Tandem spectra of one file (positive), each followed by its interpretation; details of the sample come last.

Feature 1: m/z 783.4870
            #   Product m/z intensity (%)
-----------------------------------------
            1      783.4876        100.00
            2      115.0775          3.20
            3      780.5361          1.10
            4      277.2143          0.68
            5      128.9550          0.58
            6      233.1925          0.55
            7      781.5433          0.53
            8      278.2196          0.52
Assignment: The ion is C40H72NaO13+. Another ion of the same compound would help confirm this. Elutes at 454 s.

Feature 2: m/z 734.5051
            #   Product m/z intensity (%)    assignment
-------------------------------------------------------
            1      115.0764        100.00    C6H11O2+
            2      734.5038         39.06 C38H72NO12+ (precursor)
            3      277.2171         19.58   C18H29O2+
            4      233.1906         11.95    C16H25O+
            5      165.0942          7.86
            6      247.1573          5.48
            7      278.2193          4.95
            8      147.0814          4.41    C10H11O+
            9      234.1981          4.03
           10      133.0855          3.72
           11      116.0794          3.48
           12      321.2458          3.24
           13      159.1037          3.20
           14      191.1088          3.11
           15      163.1120          2.45
           16      149.0966          2.37
           17      303.2336          2.29
           18      203.1302          2.20
           19      291.1856          2.06
           20      253.1425          2.00
           21      166.0962          1.82
           22      259.2041          1.52
Assignment: [M+NH4]+ of C38H68O12; best candidate, uncertain: CCCCCCCCc1ccc(OCCOCCOCCOCCOCCOCCOCCOCCOCCOCCOC(=O)CCC)cc1. Likely class: Phenol ethers. Elutes at 456 s.
Ranked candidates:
  60% CCCCCCCCc1ccc(OCCOCCOCCOCCOCCOCCOCCOCCOCCOCCOC(=O)CCC)cc1 as [M+NH4]+
  5% C=COCCOCCOCCOCCOCCOCCOCCOCCOCCOCCOCCOc1ccc(CCCCCCCC)cc1 as [M+NH4]+
  4% CCCCCCCCc1ccc(OCCOCCOCCOCCOCCOCCOCCOCCOCCOCCOCCOCCN)cc1 as [M+H]+
  3% CCCC(=O)OCCOCCOCCOCCOCCOCCOCCOCCOCCOCCOc1ccc(C(C)(C)CC(C)(C)C)cc1 as [M+NH4]+ (in silico)
  28% something else

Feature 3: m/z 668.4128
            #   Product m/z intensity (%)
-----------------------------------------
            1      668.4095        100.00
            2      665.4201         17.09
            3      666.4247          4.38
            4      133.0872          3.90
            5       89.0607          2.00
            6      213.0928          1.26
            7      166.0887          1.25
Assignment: Small ions: 133.0872 C6H13O3+, 89.0607 C4H9O2+. Commonly read as 133.0872 (polyethylene glycol unit), though other structures fit. No formula scored well. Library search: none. Elutes at 480 s.

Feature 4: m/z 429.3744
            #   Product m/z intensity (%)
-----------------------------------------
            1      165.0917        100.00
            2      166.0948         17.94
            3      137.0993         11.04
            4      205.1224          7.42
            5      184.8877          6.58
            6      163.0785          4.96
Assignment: Formula candidates: C29H49O2+ (score 0.54, explains 40%). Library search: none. Elutes at 526 s.

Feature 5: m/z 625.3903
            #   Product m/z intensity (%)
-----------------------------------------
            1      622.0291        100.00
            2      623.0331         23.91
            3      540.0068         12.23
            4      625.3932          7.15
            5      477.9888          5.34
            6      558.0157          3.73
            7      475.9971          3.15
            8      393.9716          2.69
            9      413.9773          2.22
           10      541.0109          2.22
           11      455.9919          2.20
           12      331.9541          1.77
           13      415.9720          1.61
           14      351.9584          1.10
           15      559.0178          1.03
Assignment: Ion formula probably C32H58NaO10+. Another ion of the same compound would help confirm this. Some main peaks are unassigned, so the spectrum may be mixed. Elutes at 527 s.

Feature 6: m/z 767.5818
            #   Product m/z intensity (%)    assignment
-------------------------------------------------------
            1      357.2802        100.00   C24H37O2+
            2      358.2830         26.81
            3      339.2710          8.28    C24H35O+
            4      359.2846          4.86
            5      195.1379          3.58
            6      215.1807          2.69
            7      247.1704          2.69
            8      221.1538          2.68
            9      713.5446          2.30
           10      261.1877          2.07
           11      243.2122          1.93
           12      275.2047          1.92
           13      321.2603          1.83
           14      135.1187          1.79
           15      233.1912          1.59
           16      375.2899          1.47
           17      229.1976          1.43
           18      175.1488          1.42
           19      161.1352          1.28
           20      322.2636          1.20
           21      340.2696          1.13
           22      163.1499          1.09
Assignment: [M+H]+ of C48H78O7; a weak lead is CC(CCC(=O)OC1CCC2(C)C(CCC3C2CC(O)C2(C)C(C(C)CCC(=O)O)CCC32)C1)C1CCC2C3CCC4CC(O)CCC4(C)C3CC(O)C12C or something close to it. Likely class: Steroids and steroid derivatives. Elutes at 527 s.
Ranked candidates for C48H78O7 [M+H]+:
  12% CC(CCC(=O)OC1CCC2(C)C(C1)CC(O)C1C2CCC2(C)C(C(C)CCC(=O)O)CCC12)C1CCC2C3C(O)CC4CC(O)CCC4(C)C3CCC12C
  8% CC(CCC(=O)OC1CCC2(C)C(CCC3C2CC(O)C2(C)C(C(C)CCC(=O)O)CCC32)C1)C1CCC2C3CCC4CC(O)CCC4(C)C3CC(O)C12C
  3% CC(CCC(=O)O)C1CCC2C3C(O)CC4CC(OC(=O)CCC(C)C5CCC6C7CCC8CC(O)CCC8(C)C7CC(O)C56C)CCC4(C)C3CCC12C
  3% CC(CCC(=O)OC1CCC2(C)C(C1)CC(O)C1C2CCC2(C)C(C(C)CCC(=O)O)CCC12)C1CCC2C3CC(O)C4CC(O)CCC4(C)C3CCC12C
  3% CC(CCC(=O)OC1CC2CC(O)CCC2(C)C2CCC3(C)C(C(C)CCC(=O)O)CCC3C12)C1CCC2C3C(O)CC4CC(O)CCC4(C)C3CCC12C
  71% something else

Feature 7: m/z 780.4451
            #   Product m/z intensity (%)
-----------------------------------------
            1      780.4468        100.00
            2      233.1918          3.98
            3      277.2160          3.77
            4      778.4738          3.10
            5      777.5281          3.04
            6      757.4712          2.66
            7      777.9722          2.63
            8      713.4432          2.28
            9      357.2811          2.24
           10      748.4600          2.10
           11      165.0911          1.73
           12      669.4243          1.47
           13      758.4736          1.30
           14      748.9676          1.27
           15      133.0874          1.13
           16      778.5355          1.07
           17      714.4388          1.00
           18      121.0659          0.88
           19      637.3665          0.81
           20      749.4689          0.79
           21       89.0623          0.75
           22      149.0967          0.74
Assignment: Small ions: 133.0874 C6H13O3+, 121.0659 C8H9O+. Commonly read as 133.0874 (polyethylene glycol unit), though other structures fit. No formula scored well. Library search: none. Elutes at 528 s.

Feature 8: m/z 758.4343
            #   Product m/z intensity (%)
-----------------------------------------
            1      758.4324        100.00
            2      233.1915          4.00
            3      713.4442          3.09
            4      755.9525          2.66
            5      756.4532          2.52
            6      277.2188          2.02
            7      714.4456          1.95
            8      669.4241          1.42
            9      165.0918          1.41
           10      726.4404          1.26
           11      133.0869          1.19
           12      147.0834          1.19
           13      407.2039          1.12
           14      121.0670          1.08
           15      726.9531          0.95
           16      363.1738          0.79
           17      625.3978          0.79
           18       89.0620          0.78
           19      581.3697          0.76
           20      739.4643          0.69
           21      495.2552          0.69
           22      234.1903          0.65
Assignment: Small ions: 133.0869 C6H13O3+. Commonly read as 133.0869 (polyethylene glycol unit), though other structures fit. No formula scored well. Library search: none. Elutes at 529 s.

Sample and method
Species: Homo sapiens
Mass spectrometer: maXis
Preparation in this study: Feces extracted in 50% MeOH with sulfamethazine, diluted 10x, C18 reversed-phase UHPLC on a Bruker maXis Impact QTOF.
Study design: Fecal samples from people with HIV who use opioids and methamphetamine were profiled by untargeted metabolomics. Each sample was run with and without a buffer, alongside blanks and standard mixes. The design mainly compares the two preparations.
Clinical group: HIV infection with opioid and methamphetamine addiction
Treatment: with buffer
Method: C18 RP-UHPLC, Bruker maXis Impact
Material: feces
Extract: 50% methanol
Data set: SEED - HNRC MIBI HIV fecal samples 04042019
